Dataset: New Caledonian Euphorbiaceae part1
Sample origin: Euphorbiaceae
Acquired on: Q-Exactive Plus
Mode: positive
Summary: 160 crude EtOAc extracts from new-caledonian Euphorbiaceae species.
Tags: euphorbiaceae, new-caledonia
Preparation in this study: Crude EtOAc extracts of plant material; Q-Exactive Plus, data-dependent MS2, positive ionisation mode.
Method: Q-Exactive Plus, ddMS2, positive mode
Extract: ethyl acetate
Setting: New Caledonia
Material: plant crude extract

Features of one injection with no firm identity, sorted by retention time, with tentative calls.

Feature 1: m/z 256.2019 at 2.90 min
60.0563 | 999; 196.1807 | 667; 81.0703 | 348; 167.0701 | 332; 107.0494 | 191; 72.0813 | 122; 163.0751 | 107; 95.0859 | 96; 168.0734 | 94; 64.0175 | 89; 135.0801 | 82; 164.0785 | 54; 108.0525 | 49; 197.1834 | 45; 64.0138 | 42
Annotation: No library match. No formula scored well. Small ions: 95.0859 C7H11+, 81.0703 C6H9+, 72.0813 C4H10N+, 64.0175 C4H2N+.

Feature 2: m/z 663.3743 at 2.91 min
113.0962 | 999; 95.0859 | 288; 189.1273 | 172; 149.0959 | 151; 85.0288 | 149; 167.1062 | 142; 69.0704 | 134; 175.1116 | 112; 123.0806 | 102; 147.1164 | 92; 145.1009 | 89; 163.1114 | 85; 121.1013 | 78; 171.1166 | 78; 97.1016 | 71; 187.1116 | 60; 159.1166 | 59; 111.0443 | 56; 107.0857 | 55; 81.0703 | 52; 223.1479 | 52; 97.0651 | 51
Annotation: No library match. No formula scored well. Small ions: 171.1166 C13H15+, 159.1166 C12H15+, 147.1164 C11H15+, 145.1009 C11H13+, 123.0806 C8H11O+, 113.0962 C7H13O+, 111.0443 C6H7O2+, 107.0857 C8H11+, 97.1016 C7H13+, 97.0651 C6H9O+, 95.0859 C7H11+, 85.0288 C4H5O2+, 81.0703 C6H9+, 69.0704 C5H9+.

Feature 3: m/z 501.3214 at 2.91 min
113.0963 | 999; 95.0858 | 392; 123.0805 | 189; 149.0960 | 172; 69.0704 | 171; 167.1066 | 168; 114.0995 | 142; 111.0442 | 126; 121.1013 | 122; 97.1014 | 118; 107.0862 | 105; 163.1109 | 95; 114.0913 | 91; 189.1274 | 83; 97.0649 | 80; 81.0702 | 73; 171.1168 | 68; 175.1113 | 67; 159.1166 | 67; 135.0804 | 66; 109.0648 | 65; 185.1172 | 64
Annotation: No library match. No formula scored well. Small ions: 171.1168 C13H15+, 159.1166 C12H15+, 113.0963 C7H13O+, 111.0442 C6H7O2+, 107.0862 C8H11+, 97.1014 C7H13+, 97.0649 C6H9O+, 95.0858 C7H11+, 81.0702 C6H9+, 69.0704 C5H9+.

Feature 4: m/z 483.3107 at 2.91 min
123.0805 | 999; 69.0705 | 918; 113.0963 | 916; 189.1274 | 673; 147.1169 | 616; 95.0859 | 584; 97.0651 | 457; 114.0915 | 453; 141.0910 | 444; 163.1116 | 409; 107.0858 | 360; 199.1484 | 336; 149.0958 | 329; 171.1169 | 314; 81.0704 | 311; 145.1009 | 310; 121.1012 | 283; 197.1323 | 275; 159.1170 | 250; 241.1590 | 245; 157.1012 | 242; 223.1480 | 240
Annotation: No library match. No formula scored well. Small ions: 171.1169 C13H15+, 159.1170 C12H15+, 157.1012 C12H13+, 147.1169 C11H15+, 145.1009 C11H13+, 114.0915 C6H12NO+, 113.0963 C7H13O+, 107.0858 C8H11+, 97.0651 C6H9O+, 95.0859 C7H11+, 81.0704 C6H9+, 69.0705 C5H9+.

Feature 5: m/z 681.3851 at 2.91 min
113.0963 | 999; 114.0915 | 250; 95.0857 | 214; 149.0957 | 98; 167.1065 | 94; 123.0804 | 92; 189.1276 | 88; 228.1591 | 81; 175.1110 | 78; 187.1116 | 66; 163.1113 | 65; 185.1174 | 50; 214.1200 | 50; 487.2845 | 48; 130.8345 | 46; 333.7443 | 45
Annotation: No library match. No formula scored well. Small ions: 114.0915 C6H12NO+, 113.0963 C7H13O+, 95.0857 C7H11+.

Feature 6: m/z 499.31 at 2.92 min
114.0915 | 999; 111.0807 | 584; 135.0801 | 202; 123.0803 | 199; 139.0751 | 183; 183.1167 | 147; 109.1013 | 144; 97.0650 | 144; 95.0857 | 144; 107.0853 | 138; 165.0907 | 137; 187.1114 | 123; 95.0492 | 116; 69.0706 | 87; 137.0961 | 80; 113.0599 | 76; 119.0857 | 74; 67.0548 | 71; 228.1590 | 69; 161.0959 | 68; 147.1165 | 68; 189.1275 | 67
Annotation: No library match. No formula scored well. Small ions: 147.1165 C11H15+, 119.0857 C9H11+, 114.0915 C6H12NO+, 113.0599 C6H9O2+, 111.0807 C7H11O+, 109.1013 C8H13+, 107.0853 C8H11+, 97.0650 C6H9O+, 95.0857 C7H11+, 95.0492 C6H7O+, 69.0706 C5H9+, 67.0548 C5H7+.

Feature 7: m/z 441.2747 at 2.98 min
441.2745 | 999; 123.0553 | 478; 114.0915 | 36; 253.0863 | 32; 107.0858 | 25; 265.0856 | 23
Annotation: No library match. No formula scored well. Small ions: 114.0915 C6H12NO+, 107.0858 C8H11+.

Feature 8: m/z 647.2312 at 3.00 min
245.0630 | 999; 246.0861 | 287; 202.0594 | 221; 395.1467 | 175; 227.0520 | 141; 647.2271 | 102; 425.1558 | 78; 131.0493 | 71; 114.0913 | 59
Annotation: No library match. No formula scored well.

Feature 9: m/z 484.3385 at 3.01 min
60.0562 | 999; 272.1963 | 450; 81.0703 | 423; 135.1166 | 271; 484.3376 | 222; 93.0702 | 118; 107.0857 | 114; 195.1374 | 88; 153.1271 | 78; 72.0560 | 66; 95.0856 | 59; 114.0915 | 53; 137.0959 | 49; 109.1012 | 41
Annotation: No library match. No formula scored well. Small ions: 114.0915 C6H12NO+, 107.0857 C8H11+, 95.0856 C7H11+, 93.0702 C7H9+, 81.0703 C6H9+.

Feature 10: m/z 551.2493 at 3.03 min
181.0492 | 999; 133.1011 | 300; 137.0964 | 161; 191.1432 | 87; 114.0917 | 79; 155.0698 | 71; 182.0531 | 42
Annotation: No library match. No formula scored well. Small ions: 137.0964 C9H13O+, 114.0917 C6H12NO+.

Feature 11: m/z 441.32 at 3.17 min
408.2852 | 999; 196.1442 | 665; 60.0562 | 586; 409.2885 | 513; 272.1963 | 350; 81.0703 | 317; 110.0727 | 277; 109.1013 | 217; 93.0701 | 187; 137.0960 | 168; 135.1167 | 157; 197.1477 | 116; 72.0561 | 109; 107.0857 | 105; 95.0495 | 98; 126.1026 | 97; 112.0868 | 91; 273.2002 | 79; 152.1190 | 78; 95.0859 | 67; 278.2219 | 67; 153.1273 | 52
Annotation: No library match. No formula scored well. Small ions: 126.1026 C6H12N3+, 112.0868 C5H10N3+, 109.1013 C8H13+, 107.0857 C8H11+, 95.0859 C7H11+, 95.0495 C6H7O+, 93.0701 C7H9+, 81.0703 C6H9+.

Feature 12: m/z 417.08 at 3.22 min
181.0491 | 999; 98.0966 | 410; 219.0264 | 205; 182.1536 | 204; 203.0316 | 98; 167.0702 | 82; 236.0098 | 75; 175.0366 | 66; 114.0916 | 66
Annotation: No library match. No formula scored well. Small ions: 114.0916 C6H12NO+, 98.0966 C6H12N+.

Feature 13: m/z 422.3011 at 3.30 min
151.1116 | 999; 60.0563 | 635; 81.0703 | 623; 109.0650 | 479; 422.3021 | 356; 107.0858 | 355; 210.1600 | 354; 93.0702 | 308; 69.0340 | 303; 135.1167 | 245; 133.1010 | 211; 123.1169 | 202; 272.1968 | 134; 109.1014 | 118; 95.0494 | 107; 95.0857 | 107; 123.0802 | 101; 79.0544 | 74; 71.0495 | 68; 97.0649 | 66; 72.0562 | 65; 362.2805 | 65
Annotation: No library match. No formula scored well. Small ions: 109.1014 C8H13+, 109.0650 C7H9O+, 107.0858 C8H11+, 97.0649 C6H9O+, 95.0857 C7H11+, 95.0494 C6H7O+, 93.0702 C7H9+, 81.0703 C6H9+, 79.0544 C6H7+, 71.0495 C4H7O+, 69.0340 C4H5O+.

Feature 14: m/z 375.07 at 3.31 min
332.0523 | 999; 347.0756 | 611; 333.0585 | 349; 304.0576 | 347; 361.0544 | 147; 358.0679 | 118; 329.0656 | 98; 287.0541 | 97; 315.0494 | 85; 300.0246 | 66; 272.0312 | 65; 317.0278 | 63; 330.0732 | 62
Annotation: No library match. No formula scored well.

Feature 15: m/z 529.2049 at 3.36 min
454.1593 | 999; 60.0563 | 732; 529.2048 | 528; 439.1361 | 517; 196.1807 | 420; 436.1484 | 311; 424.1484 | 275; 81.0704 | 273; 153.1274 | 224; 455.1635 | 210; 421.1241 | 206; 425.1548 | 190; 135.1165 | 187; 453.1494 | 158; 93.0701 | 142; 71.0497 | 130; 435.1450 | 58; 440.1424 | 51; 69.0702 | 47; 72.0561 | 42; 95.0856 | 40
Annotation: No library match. No formula scored well. Small ions: 93.0701 C7H9+, 81.0704 C6H9+, 71.0497 C4H7O+.
